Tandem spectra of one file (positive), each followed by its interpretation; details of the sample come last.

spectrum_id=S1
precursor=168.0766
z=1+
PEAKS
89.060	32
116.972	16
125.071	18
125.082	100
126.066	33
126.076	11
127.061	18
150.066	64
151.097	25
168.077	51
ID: Ion C7H10N3O2+, likely [M+H]+ of C7H9N3O2; structure open. Retention 6.2 min.

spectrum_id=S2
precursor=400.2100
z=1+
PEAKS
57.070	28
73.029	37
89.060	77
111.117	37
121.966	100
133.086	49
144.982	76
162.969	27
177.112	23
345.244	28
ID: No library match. No formula scored well. Small ions: 111.117 C8H15+, 89.060 C4H9O2+, 73.029 C3H5O2+, 57.070 C4H9+. Often a marker: 89.060 (polyethylene glycol unit); isomers are possible. Retention 5.8 min.

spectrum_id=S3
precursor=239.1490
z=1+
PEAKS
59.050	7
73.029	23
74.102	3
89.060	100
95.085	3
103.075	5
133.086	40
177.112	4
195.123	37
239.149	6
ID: Likely pentaethylene glycol, OCCOCCOCCOCCOCCO (C10H22O6, [M+H]+). Likely class: Organooxygen compounds. Confidence 0.87. Retention 5.8 min.
Peak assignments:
- 239.149: C10H23O6+ precursor
- 195.123: C8H19O5+ loss of C2H4O
- 177.112: C8H17O4+ (*CCOCCOCCOCCO)
- 133.086: C6H13O3+ (*CCOCCOCCO)
- 103.075: C5H11O2+
- 89.060: C4H9O2+ (*CCOCCO)
- 73.029: C3H5O2+
- 59.050: C3H7O+
Possible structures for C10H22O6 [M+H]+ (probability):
- pentaethylene glycol, OCCOCCOCCOCCOCCO: 0.87
- other: 0.13

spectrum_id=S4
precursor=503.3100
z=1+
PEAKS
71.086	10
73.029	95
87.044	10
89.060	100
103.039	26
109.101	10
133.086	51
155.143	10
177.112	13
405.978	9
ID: Ion formula probably C22H47O12+. This ion alone may not settle the call. Confidence 0.50. Retention 5.9 min.
Peak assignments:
- 177.112: C8H17O4+
- 155.143: C10H19O+
- 133.086: C6H13O3+
- 109.101: C8H13+
- 103.039: C4H7O3+
- 89.060: C4H9O2+
- 87.044: C4H7O2+
- 73.029: C3H5O2+
- 71.086: C5H11+

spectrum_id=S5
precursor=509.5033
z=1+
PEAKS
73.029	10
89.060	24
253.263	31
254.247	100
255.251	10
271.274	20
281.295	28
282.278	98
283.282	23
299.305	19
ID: [M+H]+ of C32H64N2O2; probably N-[2-(tetradecanoylamino)ethyl]hexadecanamide, CCCCCCCCCCCCCCCC(=O)NCCNC(=O)CCCCCCCCCCCCC or a near isomer. Confidence 0.78. Retention 6.4 min.
Peak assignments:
- 299.305: C18H39N2O+
- 282.278: C18H36NO+
- 281.295: C18H37N2+
- 271.274: C16H35N2O+
- 254.247: C16H32NO+
- 253.263: C16H33N2+
- 73.029: C3H5O2+
Possible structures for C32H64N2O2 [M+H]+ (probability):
- N-[2-(tetradecanoylamino)ethyl]hexadecanamide, CCCCCCCCCCCCCCCC(=O)NCCNC(=O)CCCCCCCCCCCCC: 0.78
- other: 0.22

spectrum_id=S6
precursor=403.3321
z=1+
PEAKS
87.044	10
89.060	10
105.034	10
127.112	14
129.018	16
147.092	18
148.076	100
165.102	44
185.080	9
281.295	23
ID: Ion C25H43N2O2+, likely [M+H]+ of C25H42N2O2; structure open. Likely class: Benzene and substituted derivatives. Confidence 0.78. Retention 5.7 min.
Peak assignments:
- 281.295: C18H37N2+
- 165.102: C9H13N2O+
- 148.076: C9H10NO+
- 147.092: C9H11N2+
- 127.112: C8H15O+
- 105.034: C7H5O+
- 87.044: C4H7O2+

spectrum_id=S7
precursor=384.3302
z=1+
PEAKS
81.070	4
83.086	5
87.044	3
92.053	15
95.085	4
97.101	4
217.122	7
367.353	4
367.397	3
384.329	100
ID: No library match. No formula scored well. Small ions: 97.101 C7H13+, 95.085 C7H11+, 87.044 C4H7O2+, 83.086 C6H11+, 81.070 C6H9+. Retention 5.9 min.

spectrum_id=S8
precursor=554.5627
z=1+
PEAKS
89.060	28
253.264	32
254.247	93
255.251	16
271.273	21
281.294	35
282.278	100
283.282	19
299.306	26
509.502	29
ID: Ion formula probably C34H72N3O2+. This ion alone may not settle the call. Confidence 0.80. Retention 6.4 min.
Peak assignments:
- 509.502: C32H65N2O2+ loss of C2H7N
- 299.306: C18H39N2O+
- 282.278: C18H36NO+
- 281.294: C18H37N2+
- 271.273: C16H35N2O+
- 254.247: C16H32NO+
- 253.264: C16H33N2+

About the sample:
Mass spectrometer: Q Exactive
Preparation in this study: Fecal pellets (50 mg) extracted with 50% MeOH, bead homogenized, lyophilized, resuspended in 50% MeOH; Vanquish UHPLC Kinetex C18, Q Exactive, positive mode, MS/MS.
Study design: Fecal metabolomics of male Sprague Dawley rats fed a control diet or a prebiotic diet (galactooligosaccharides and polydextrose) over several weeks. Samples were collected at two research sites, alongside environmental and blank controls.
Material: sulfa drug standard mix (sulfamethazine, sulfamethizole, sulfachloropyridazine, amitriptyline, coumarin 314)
Run type: standard
Title: ONR RatStudy
